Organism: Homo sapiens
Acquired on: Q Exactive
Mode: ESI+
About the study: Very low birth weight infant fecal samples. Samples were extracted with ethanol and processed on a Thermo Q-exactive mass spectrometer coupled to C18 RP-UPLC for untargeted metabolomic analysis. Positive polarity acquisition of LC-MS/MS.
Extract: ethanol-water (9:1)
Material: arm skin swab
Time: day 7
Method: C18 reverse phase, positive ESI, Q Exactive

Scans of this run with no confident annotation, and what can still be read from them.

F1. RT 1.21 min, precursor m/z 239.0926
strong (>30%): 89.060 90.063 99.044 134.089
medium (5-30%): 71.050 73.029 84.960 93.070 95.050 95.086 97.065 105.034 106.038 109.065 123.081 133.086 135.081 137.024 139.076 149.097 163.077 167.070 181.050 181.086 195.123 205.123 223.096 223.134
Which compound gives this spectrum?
Ion C12H15O5+, likely [M+H]+ of C12H14O5; structure open. Estimated probability 0.85.
Annotated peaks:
- 71.050 C4H7O+
- 73.029 C3H5O2+
- 89.060 C4H9O2+
- 93.070 C7H9+
- 95.050 C6H7O+
- 95.086 C7H11+
- 97.065 C6H9O+
- 99.044 C5H7O2+
- 105.034 C7H5O+
- 109.065 C7H9O+
- 123.081 C8H11O+
- 135.081 C9H11O+
- 137.024 C7H5O3+
- 139.076 C8H11O2+
- 149.097 C10H13O+ loss of C2H2O4
- 163.077 C10H11O2+ loss of C2H4O3
- 167.070 C9H11O3+ loss of C3H4O2
- 181.050 C9H9O4+ loss of C3H6O
- 181.086 C10H13O3+ loss of C2H2O2

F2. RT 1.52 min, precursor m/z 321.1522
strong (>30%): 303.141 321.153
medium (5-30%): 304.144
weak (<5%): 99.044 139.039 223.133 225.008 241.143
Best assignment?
Losses from the precursor: H2O to 303.141. Candidate ion formulas, none certain: C18H25O3S+ 0.30. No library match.

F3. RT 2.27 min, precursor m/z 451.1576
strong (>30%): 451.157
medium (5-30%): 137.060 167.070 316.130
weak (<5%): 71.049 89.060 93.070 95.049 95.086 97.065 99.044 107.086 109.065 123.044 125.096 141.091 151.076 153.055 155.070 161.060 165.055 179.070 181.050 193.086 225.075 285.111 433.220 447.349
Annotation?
Ion formula probably C22H27O10+. A better scan would help confirm this. Estimated probability 0.72.
Annotated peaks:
- 71.049 C4H7O+
- 89.060 C4H9O2+
- 93.070 C7H9+
- 95.049 C6H7O+
- 95.086 C7H11+
- 97.065 C6H9O+
- 99.044 C5H7O2+
- 107.086 C8H11+
- 109.065 C7H9O+
- 123.044 C7H7O2+
- 125.096 C8H13O+
- 137.060 C8H9O2+
- 141.091 C8H13O2+
- 151.076 C9H11O2+
- 153.055 C8H9O3+
- 155.070 C8H11O3+
- 161.060 C10H9O2+
- 165.055 C9H9O3+
- 167.070 C9H11O3+
- 179.070 C10H11O3+
- 181.050 C9H9O4+
- 193.086 C11H13O3+
- 225.075 C11H13O5+
- 285.111 C17H17O4+
- 316.130 C18H20O5+•
- 451.157 C22H27O10+ precursor

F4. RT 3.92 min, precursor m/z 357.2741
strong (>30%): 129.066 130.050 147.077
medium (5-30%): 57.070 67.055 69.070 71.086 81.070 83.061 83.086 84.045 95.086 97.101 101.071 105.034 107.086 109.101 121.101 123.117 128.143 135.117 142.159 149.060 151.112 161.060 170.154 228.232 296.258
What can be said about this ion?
Tentatively Gln-C14:0, CCCCCCCCCCCCCC(=O)NC(CCC(N)=O)C(=O)O or a related isomer (C19H36N2O4, [M+H]+). Estimated probability 0.69.
Annotated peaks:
- 57.070 C4H9+
- 67.055 C5H7+
- 69.070 C5H9+
- 71.086 C5H11+
- 81.070 C6H9+
- 83.061 C4H7N2+
- 83.086 C6H11+
- 84.045 C4H6NO+
- 95.086 C7H11+
- 97.101 C7H13+
- 101.071 C4H9N2O+
- 105.034 C7H5O+
- 107.086 C8H11+
- 109.101 C8H13+
- 121.101 C9H13+
- 123.117 C9H15+
- 128.143 C8H18N+
- 129.066 C5H9N2O2+
- 130.050 C5H8NO3+
- 135.117 C10H15+
- 142.159 C9H20N+
- 147.077 C5H11N2O3+
- 149.060 C9H9O2+
- 151.112 C10H15O+
- 161.060 C10H9O2+
- 170.154 C10H20NO+
- 228.232 C14H30NO+
- 296.258 C18H34NO2+ loss of CH3NO2
Possible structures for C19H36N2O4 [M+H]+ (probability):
- Gln-C14:0, CCCCCCCCCCCCCC(=O)NC(CCC(N)=O)C(=O)O 14%
- none of these 86%

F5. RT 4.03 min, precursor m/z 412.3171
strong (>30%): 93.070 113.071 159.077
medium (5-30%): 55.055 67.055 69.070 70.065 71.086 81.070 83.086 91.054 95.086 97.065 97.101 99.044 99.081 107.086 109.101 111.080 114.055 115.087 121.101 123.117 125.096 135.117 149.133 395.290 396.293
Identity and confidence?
A weak lead: FA 16:1 amide of citrulline, C22H41N3O4, [M+H]+. Estimated probability 0.66.
Annotated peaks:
- 55.055 C4H7+
- 67.055 C5H7+
- 69.070 C5H9+
- 70.065 C4H8N+
- 71.086 C5H11+
- 81.070 C6H9+
- 83.086 C6H11+
- 91.054 C7H7+
- 93.070 C7H9+
- 95.086 C7H11+
- 97.065 C6H9O+
- 97.101 C7H13+
- 99.044 C5H7O2+
- 99.081 C6H11O+
- 107.086 C8H11+
- 109.101 C8H13+
- 111.080 C7H11O+
- 113.071 C5H9N2O+
- 114.055 C5H8NO2+
- 115.087 C5H11N2O+
- 121.101 C9H13+
- 123.117 C9H15+
- 125.096 C8H13O+
- 135.117 C10H15+
- 149.133 C11H17+
- 159.077 C6H11N2O3+
- 395.290 C22H39N2O4+ loss of NH3

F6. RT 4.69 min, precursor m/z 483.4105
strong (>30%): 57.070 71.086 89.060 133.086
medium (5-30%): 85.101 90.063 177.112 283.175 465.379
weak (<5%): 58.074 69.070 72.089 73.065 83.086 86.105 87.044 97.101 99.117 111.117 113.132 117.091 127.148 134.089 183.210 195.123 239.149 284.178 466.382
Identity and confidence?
Ion C25H56NO7+, likely [M+NH4]+ of C25H52O7; structure open. The selected precursor is its M+1 isotope peak. Estimated probability 0.70.

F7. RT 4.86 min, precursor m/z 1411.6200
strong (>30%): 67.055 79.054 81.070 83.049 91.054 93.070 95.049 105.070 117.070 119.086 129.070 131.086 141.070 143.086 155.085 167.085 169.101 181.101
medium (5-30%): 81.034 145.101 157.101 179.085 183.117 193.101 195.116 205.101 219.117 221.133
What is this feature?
By mass alone: 169.101 C13H13+, 157.101 C12H13+, 155.085 C12H11+, 145.101 C11H13+, 143.086 C11H11+, 141.070 C11H9+, 131.086 C10H11+, 129.070 C10H9+, 119.086 C9H11+, 117.070 C9H9+, 105.070 C8H9+, 93.070 C7H9+, 91.054 C7H7+, 81.070 C6H9+, 79.054 C6H7+, 67.055 C5H7+. No formula scored well. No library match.

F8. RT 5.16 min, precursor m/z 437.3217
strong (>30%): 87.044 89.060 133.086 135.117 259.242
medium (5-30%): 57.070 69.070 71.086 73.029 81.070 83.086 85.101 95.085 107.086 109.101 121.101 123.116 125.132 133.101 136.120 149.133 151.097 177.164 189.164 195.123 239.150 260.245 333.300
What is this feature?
By mass alone: 149.133 C11H17+, 135.117 C10H15+, 133.101 C10H13+, 125.132 C9H17+, 123.116 C9H15+, 121.101 C9H13+, 109.101 C8H13+, 107.086 C8H11+, 95.085 C7H11+, 89.060 C4H9O2+, 87.044 C4H7O2+, 85.101 C6H13+, 83.086 C6H11+, 81.070 C6H9+, 73.029 C3H5O2+, 71.086 C5H11+, 69.070 C5H9+, 57.070 C4H9+. No formula scored well. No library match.

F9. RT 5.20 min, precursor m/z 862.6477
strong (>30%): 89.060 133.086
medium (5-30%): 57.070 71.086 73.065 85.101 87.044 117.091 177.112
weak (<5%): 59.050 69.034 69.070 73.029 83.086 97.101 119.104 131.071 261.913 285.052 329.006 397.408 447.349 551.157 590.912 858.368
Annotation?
Tentatively CCCCCCCCCCCCCCCOCCOCCOCCOCCOCCOCCOCCOCCOCCOCCOCCOCCOCCOCCO or a related isomer (C43H88O15, [M+NH4]+). Estimated probability 0.52.
Annotated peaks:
- 57.070 C4H9+
- 71.086 C5H11+
- 73.065 C4H9O+
- 83.086 C6H11+
- 85.101 C6H13+
- 87.044 C4H7O2+
- 89.060 C4H9O2+
- 117.091 C6H13O2+
- 133.086 C6H13O3+
- 177.112 C8H17O4+
Possible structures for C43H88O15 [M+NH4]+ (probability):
- CCCCCCCCCCCCCCCOCCOCCOCCOCCOCCOCCOCCOCCOCCOCCOCCOCCOCCOCCO 52%
- none of these 48%

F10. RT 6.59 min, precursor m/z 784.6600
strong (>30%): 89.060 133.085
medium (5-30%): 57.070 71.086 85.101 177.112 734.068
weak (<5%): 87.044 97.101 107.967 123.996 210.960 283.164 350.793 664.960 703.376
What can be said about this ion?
By mass alone: 89.060 C4H9O2+, 85.101 C6H13+, 71.086 C5H11+, 57.070 C4H9+. No formula scored well. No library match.
